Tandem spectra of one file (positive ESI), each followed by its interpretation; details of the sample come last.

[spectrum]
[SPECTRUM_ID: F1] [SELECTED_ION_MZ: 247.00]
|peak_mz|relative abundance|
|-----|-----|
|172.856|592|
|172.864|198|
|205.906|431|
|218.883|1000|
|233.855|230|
Likely inorganic or metal-containing ion. A better scan would help confirm this. (p = 0.78). RT 19.3 min.

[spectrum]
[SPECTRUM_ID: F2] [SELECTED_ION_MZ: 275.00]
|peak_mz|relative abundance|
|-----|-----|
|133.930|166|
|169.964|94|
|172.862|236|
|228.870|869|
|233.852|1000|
Likely inorganic or metal-containing ion. (p = 0.80). RT 19.3 min.

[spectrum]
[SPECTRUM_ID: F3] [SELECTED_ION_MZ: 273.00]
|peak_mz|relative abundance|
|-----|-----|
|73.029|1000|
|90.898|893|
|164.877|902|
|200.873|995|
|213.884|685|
Likely inorganic or metal-containing ion. A better scan would help confirm this. (p = 0.78). RT 19.3 min.

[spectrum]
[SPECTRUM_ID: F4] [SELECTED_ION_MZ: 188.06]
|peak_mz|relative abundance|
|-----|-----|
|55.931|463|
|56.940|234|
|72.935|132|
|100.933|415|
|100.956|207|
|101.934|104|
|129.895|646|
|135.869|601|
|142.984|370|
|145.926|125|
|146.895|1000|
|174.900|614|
Likely inorganic or metal-containing ion. A better scan would help confirm this. (p = 0.78). RT 19.3 min.

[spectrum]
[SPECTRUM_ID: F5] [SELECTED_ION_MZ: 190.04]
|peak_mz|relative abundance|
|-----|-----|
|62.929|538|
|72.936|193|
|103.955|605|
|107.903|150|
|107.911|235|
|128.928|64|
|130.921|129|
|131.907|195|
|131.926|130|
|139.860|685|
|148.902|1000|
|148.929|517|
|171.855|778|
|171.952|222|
Likely inorganic or metal-containing ion. A better scan would help confirm this. (p = 0.78). RT 19.3 min.

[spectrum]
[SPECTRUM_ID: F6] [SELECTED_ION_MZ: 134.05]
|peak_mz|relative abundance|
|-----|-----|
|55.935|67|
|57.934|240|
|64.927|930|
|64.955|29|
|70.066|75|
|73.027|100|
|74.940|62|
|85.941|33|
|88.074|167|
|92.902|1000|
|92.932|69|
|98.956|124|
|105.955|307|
Likely inorganic or metal-containing ion. (p = 0.80). RT 19.4 min.

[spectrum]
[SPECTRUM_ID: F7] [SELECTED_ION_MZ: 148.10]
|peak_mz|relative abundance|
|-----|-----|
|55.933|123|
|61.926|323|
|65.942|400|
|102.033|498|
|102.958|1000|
Likely inorganic or metal-containing ion. A better scan would help confirm this. (p = 0.78). RT 19.4 min.

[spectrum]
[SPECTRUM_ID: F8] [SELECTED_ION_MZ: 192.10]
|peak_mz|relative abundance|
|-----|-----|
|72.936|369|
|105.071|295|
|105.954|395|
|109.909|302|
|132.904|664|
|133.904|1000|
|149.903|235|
Likely inorganic or metal-containing ion. A better scan would help confirm this. (p = 0.78). RT 19.4 min.

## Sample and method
Species: Mus musculus
Mass spectrometer: ABI Sciex 5600 TripleTOF
Sample metadata: treatment: none (chow diet); genotype: Ahr heterozygous (Ahr+/-); material: serum; chromatography: Reversed phase; ACQUITY UPLC BEH C18 (100 x 2.1mm,1.7um)
Dataset: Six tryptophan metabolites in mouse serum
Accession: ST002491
